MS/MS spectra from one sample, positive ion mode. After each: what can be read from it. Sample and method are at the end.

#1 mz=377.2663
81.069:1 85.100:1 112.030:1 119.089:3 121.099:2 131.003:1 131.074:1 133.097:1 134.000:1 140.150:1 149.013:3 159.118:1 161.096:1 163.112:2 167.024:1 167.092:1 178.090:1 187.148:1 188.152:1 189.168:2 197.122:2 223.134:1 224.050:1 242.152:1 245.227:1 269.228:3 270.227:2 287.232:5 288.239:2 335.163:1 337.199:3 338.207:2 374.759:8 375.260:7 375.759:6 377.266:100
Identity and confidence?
Small ions: 159.118 C12H15+, 133.097 C5H13N2O2+, 85.100 C6H13+. No confident formula. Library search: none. RT 537 s.

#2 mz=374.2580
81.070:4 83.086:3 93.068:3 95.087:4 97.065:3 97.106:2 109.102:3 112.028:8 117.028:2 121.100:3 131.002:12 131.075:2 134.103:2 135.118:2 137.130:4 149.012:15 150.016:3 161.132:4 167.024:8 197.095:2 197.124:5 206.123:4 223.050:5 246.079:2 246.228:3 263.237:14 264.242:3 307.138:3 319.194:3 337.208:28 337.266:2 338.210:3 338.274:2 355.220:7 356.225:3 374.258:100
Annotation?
Small ions: 161.132 C12H17+, 109.102 C8H13+, 83.086 C6H11+, 81.070 C6H9+. No confident formula. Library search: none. RT 537 s.

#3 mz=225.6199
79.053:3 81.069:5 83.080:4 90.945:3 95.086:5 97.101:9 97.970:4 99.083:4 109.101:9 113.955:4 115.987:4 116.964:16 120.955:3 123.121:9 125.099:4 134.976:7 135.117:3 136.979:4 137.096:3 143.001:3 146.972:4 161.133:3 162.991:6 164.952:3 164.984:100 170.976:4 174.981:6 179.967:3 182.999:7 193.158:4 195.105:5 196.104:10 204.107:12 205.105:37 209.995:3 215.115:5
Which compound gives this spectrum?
No confident formula. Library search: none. RT 538 s.

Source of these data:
Sample origin: Mus musculus
Instrument: maXis
Preparation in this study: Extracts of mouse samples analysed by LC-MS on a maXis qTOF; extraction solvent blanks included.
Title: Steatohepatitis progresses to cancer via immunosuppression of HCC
Tags: HCC, NAFLD, NASH
MassIVE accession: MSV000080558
